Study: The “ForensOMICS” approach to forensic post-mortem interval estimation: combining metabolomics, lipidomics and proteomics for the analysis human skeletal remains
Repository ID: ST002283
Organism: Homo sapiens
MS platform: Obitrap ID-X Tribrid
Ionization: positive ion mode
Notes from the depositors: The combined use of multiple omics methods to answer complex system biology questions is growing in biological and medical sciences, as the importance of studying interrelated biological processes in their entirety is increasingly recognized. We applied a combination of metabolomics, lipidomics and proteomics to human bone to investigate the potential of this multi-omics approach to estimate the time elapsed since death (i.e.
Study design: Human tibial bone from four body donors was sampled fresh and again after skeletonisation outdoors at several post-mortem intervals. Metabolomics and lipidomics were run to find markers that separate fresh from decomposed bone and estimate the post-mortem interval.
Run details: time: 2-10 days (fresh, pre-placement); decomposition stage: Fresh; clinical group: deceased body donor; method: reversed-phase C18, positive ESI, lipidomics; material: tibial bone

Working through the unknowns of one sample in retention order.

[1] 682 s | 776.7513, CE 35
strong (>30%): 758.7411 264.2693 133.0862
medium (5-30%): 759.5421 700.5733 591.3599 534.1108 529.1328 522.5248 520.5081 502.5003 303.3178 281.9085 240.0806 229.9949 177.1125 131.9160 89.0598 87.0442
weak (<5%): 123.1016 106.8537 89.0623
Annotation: [M+H]+ of C50H97NO4; a weak lead is CCCCCCCCCCCCCC=CC(O)C(COC(=O)CCCCCCCCCCCCCCC)NC(=O)CCCCCCCCCCCCCCC or something close to it. Likely class: Fatty Acyls. Estimated probability 0.53. The spectrum may be mixed.
Peak formulas, by exact mass: 87.0442 C4H7O2+; 264.2693 C18H34N+; 502.5003 C34H64NO+; 520.5081 C34H66NO2+; 522.5248 C34H68NO2+; 758.7411 C50H96NO3+ (H2O lost)
Chance of each structure for C50H97NO4 [M+H]+: CCCCCCCCCCCCCC=CC(O)C(COC(=O)CCCCCCCCCCCCCCC)NC(=O)CCCCCCCCCCCCCCC: 0.53; CCCCCCCCCCCCCC=CC(O)C(CO)N(C(=O)CCCCCCCCCCCCCCC)C(=O)CCCCCCCCCCCCCCC: 0.04; none of these: 0.43

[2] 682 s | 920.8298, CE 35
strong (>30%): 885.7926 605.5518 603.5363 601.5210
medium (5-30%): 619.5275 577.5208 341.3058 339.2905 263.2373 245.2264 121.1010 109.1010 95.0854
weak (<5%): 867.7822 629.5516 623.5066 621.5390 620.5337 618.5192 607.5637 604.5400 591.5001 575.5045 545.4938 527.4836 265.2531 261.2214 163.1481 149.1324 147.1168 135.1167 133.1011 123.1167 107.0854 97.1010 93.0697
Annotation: Ion formula C57H110NO7+; adduct and structure open. Likely class: Glycerolipids. Estimated probability 0.92.
Peak formulas, by exact mass: 93.0697 C7H9+; 95.0854 C7H11+; 109.1010 C8H13+; 123.1167 C9H15+; 245.2264 C18H29+; 263.2373 C18H31O+; 265.2531 C18H33O+; 339.2905 C21H39O3+; 341.3058 C21H41O3+; 575.5045 C37H67O4+; 577.5208 C37H69O4+; 603.5363 C39H71O4+; 605.5518 C39H73O4+; 619.5275 C39H71O5+; 867.7822 C57H103O5+ (2 H2O + NH3 lost); 885.7926 C57H105O6+ (H2O + NH3 lost)

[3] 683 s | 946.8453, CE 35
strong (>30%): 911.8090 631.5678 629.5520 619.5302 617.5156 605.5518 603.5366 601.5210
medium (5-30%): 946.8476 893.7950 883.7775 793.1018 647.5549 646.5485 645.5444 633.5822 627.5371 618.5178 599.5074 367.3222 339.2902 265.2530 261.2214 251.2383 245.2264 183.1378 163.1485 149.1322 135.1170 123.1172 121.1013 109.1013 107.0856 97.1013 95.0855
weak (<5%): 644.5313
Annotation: Ion formula probably C59H112NO7+.
Peak formulas, by exact mass: 95.0855 C7H11+; 97.1013 C7H13+; 107.0856 C8H11+; 109.1013 C8H13+; 123.1172 C9H15+; 149.1322 C11H17+; 163.1485 C12H19+; 183.1378 C11H19O2+; 245.2264 C18H29+; 261.2214 C18H29O+; 265.2530 C18H33O+; 339.2902 C21H39O3+; 367.3222 C23H43O3+; 601.5210 C39H69O4+; 603.5366 C39H71O4+; 605.5518 C39H73O4+; 617.5156 C39H69O5+; 619.5302 C39H71O5+; 629.5520 C41H73O4+; 631.5678 C41H75O4+; 633.5822 C41H77O4+; 645.5444 C41H73O5+; 883.7775 C57H103O6+ (C2H9NO lost); 893.7950 C59H105O5+ (2 H2O + NH3 lost); 911.8090 C59H107O6+ (H2O + NH3 lost); 946.8476 precursor

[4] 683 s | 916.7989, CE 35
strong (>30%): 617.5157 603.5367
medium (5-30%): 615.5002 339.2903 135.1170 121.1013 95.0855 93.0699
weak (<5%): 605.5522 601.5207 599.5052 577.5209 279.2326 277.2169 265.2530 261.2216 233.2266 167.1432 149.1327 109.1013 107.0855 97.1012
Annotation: Ion formula probably C57H106NO7+.
Peak formulas, by exact mass: 93.0699 C7H9+; 95.0855 C7H11+; 339.2903 C21H39O3+; 601.5207 C39H69O4+; 603.5367 C39H71O4+; 615.5002 C39H67O5+; 617.5157 C39H69O5+

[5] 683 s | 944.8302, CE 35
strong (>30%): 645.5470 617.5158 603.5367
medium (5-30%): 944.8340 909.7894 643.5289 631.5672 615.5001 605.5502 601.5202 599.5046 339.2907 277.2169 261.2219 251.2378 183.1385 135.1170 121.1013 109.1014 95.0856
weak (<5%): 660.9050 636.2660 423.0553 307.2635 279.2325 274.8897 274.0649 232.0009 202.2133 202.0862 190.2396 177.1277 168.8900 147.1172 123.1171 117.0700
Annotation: Ion formula probably C59H110NO7+.
Peak formulas, by exact mass: 95.0856 C7H11+; 109.1014 C8H13+; 183.1385 C11H19O2+; 251.2378 C17H31O+; 261.2219 C18H29O+; 277.2169 C18H29O2+; 307.2635 C20H35O2+; 339.2907 C21H39O3+; 599.5046 C39H67O4+; 601.5202 C39H69O4+; 603.5367 C39H71O4+; 605.5502 C39H73O4+; 615.5001 C39H67O5+; 617.5158 C39H69O5+; 631.5672 C41H75O4+; 643.5289 C41H71O5+; 645.5470 C41H73O5+; 909.7894 C59H105O6+ (H2O + NH3 lost); 944.8340 precursor

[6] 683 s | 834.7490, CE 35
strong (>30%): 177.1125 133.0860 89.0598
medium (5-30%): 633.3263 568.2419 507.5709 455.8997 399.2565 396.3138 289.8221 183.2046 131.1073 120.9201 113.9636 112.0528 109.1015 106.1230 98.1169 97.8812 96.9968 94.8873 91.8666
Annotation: Ion formula probably C52H98NO6+.

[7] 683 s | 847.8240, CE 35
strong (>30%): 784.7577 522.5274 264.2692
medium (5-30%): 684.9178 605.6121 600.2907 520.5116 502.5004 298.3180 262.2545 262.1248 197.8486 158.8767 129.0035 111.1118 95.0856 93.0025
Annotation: Ion formula probably C54H107N2O4+. Estimated probability 0.65. The spectrum may be mixed.
Peak formulas, by exact mass: 95.0856 C7H11+; 264.2692 C18H34N+; 502.5004 C34H64NO+; 784.7577 C52H98NO3+ (C2H9NO lost)
Chance of each structure for C54H103NO4 [M+NH4]+: CCCCCCCCC=CCCCCCCCCCC(=O)OCC(NC(=O)CCCCCCCCCCCCCCC)C(O)C=CCCCCCCCCCCCCC (in silico): 0.18; none of these: 0.82

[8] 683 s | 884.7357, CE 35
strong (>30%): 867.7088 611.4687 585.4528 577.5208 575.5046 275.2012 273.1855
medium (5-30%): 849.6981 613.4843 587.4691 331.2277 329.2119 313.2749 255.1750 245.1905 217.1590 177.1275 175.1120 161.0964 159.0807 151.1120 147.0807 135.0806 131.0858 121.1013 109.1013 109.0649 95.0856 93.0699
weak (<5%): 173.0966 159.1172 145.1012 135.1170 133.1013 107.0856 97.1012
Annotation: Ion formula probably C55H98NO7+.
Peak formulas, by exact mass: 93.0699 C7H9+; 95.0856 C7H11+; 97.1012 C7H13+; 107.0856 C8H11+; 109.0649 C7H9O+; 109.1013 C8H13+; 131.0858 C10H11+; 133.1013 C10H13+; 135.0806 C9H11O+; 145.1012 C11H13+; 147.0807 C10H11O+; 151.1120 C10H15O+; 159.0807 C11H11O+; 159.1172 C12H15+; 161.0964 C11H13O+; 173.0966 C12H13O+; 175.1120 C12H15O+; 177.1275 C12H17O+; 217.1590 C15H21O+; 245.1905 C17H25O+; 255.1750 C18H23O+; 273.1855 C18H25O2+; 275.2012 C18H27O2+; 313.2749 C19H37O3+; 329.2119 C21H29O3+; 331.2277 C21H31O3+; 575.5046 C37H67O4+; 577.5208 C37H69O4+; 585.4528 C37H61O5+; 587.4691 C37H63O5+; 611.4687 C39H63O5+; 613.4843 C39H65O5+; 849.6981 C55H93O6+ (H2O + NH3 lost); 867.7088 C55H95O7+ (NH3 lost)

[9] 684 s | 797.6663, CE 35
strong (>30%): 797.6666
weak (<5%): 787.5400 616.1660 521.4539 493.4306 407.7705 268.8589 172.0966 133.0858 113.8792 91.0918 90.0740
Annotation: Ion formula probably C49H90NaO6+. This scan alone may not settle the call.

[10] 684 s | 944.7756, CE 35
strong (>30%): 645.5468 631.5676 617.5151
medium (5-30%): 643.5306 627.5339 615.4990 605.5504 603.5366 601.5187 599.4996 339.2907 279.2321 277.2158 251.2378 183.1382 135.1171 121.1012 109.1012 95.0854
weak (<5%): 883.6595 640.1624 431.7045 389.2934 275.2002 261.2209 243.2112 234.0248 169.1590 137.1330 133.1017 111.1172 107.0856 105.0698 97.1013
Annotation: Ion C61H102NO6+, likely [M+NH4]+ of C61H98O6; structure open. Likely class: Glycerolipids. This scan alone may not settle the call. Estimated probability 0.83.
Peak formulas, by exact mass: 95.0854 C7H11+; 97.1013 C7H13+; 107.0856 C8H11+; 109.1012 C8H13+; 183.1382 C11H19O2+; 251.2378 C17H31O+; 277.2158 C18H29O2+; 279.2321 C18H31O2+; 339.2907 C21H39O3+; 601.5187 C39H69O4+; 603.5366 C39H71O4+; 605.5504 C39H73O4+; 615.4990 C39H67O5+; 617.5151 C39H69O5+; 627.5339 C41H71O4+; 631.5676 C41H75O4+; 643.5306 C41H71O5+; 645.5468 C41H73O5+

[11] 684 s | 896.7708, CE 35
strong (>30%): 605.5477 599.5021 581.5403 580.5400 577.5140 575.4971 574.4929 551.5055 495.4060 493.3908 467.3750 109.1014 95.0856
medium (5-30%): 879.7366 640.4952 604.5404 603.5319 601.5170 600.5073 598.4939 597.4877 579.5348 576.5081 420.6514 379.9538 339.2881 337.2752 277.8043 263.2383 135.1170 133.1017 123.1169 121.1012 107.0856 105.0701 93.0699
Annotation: Ion formula probably C57H102NO6+. Estimated probability 0.78.
Peak formulas, by exact mass: 93.0699 C7H9+; 95.0856 C7H11+; 105.0701 C8H9+; 107.0856 C8H11+; 109.1014 C8H13+; 123.1169 C9H15+; 133.1017 C10H13+; 263.2383 C18H31O+; 337.2752 C21H37O3+; 467.3750 C28H51O5+; 493.3908 C30H53O5+; 495.4060 C30H55O5+; 551.5055 C35H67O4+; 579.5348 C37H71O4+; 597.4877 C39H65O4+; 598.4939 C39H66O4+•; 599.5021 C39H67O4+; 601.5170 C39H69O4+; 604.5404 C39H72O4+•; 640.4952 C40H66NO5+

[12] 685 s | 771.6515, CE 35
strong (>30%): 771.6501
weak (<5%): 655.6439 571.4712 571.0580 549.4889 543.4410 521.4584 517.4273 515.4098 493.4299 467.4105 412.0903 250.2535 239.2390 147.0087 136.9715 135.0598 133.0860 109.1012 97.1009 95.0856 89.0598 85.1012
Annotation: Ion C47H88NaO6+, likely [M+Na]+ of C47H88O6; structure open. Likely class: Glycerolipids. Estimated probability 0.84.
Peak formulas, by exact mass: 85.1012 C6H13+; 95.0856 C7H11+; 97.1009 C7H13+; 109.1012 C8H13+; 467.4105 C29H55O4+; 517.4273 C33H57O4+; 521.4584 C33H61O4+; 543.4410 C33H60NaO4+; 549.4889 C35H65O4+; 571.4712 C35H64NaO4+; 771.6501 precursor

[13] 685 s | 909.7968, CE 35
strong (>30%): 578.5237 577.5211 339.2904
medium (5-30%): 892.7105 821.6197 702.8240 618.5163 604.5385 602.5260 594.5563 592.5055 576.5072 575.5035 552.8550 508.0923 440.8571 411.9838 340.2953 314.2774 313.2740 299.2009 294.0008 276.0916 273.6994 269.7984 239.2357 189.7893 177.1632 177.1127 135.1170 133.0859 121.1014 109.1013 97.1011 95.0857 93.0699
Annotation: Ion formula probably C59H105O6+. This scan alone may not settle the call. Estimated probability 0.71.
Peak formulas, by exact mass: 93.0699 C7H9+; 95.0857 C7H11+; 97.1011 C7H13+; 109.1013 C8H13+; 177.1632 C13H21+; 299.2009 C20H27O2+; 313.2740 C19H37O3+; 339.2904 C21H39O3+; 575.5035 C37H67O4+; 577.5211 C37H69O4+; 592.5055 C37H68O5+•; 602.5260 C39H70O4+•

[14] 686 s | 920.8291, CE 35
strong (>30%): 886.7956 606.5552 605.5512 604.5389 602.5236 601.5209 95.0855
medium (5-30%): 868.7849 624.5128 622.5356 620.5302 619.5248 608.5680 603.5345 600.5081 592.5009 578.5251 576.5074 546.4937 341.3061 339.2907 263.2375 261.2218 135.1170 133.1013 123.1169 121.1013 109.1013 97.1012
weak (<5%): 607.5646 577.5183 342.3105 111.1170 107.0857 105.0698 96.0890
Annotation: Ion formula C57H110NO7+; adduct and structure open.

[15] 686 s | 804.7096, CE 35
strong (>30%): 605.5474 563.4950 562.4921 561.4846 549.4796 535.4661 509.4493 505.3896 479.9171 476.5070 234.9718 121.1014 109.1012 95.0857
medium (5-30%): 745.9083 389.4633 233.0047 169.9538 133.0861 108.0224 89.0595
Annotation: Ion formula probably C50H94NO6+. This scan alone may not settle the call.

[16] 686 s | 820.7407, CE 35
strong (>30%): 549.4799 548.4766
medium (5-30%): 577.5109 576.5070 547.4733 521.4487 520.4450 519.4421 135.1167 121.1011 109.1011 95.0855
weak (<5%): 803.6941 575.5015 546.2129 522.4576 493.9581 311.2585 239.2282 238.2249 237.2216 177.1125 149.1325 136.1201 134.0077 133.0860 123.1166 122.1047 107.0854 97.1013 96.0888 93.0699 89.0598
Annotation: Ion formula C51H98NO6+; adduct and structure open.
